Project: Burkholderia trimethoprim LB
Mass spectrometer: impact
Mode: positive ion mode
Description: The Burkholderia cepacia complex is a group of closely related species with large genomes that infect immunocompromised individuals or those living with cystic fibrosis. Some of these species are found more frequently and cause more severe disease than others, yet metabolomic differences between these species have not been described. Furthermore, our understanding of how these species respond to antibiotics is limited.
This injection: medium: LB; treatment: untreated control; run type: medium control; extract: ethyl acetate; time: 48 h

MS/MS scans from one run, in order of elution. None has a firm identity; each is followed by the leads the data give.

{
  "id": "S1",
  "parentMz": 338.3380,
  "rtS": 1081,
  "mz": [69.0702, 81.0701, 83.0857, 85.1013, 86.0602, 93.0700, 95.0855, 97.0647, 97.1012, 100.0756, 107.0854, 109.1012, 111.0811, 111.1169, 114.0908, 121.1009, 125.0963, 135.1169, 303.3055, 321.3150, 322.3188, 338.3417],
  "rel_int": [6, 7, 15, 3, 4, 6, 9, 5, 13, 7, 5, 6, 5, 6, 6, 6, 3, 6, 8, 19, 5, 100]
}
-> C22H44NO+; most likely C22H43NO as [M+H]+. No structure assigned. Class: Fatty Acyls.
Peak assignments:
69.0702: C5H9+
81.0701: C6H9+
83.0857: C6H11+
85.1013: C6H13+
86.0602: C4H8NO+
93.0700: C7H9+
95.0855: C7H11+
97.0647: C6H9O+
97.1012: C7H13+
100.0756: C5H10NO+
107.0854: C8H11+
109.1012: C8H13+
111.0811: C7H11O+
111.1169: C8H15+
114.0908: C6H12NO+
121.1009: C9H13+
125.0963: C8H13O+
135.1169: C10H15+
303.3055: C22H39+ loss of H2O + NH3
321.3150: C22H41O+ loss of NH3
338.3417: precursor

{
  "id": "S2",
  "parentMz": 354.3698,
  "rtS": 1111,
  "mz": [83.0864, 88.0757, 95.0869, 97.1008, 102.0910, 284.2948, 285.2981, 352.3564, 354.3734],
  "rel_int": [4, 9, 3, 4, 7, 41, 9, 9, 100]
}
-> C23H48NO+; most likely C23H47NO as [M+H]+. No structure assigned. Class: Fatty Acyls.
Candidates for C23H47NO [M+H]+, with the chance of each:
amylamine-C18:0, CCCCCCCCCCCCCCCCCC(=O)NCCCCC 0.30
N-(3-methylbutyl)octadecanamide, CCCCCCCCCCCCCCCCCC(=O)NCCC(C)C 0.14
CCCCCNC(=O)CCCCCCCCCCCCCCC(C)C (in silico) 0.05
CCCCCCCCCCCCCCCCCC(=O)NCC(C)CC (in silico) 0.04
none of these 0.47
Peak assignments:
83.0864: C6H11+
88.0757: C4H10NO+
97.1008: C7H13+
102.0910: C5H12NO+
284.2948: C18H38NO+ loss of C5H10
354.3734: precursor

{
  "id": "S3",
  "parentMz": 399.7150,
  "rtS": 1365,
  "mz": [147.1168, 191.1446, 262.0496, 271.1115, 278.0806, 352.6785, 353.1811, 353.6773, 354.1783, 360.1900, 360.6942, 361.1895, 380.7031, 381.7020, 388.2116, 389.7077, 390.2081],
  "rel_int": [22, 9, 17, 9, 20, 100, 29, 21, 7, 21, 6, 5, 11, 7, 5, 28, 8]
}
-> Neutral losses: C2H6O to 353.6773. Fragments with one fitting formula: 147.1168 C11H15+.

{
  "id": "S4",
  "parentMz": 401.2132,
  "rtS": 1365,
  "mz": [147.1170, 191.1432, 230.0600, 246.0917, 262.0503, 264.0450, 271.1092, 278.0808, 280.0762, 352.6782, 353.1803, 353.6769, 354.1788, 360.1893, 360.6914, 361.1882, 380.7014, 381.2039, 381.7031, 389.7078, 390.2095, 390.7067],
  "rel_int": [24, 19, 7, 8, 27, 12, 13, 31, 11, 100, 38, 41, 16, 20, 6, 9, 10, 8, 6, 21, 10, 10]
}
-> Likely metal adduct ion.
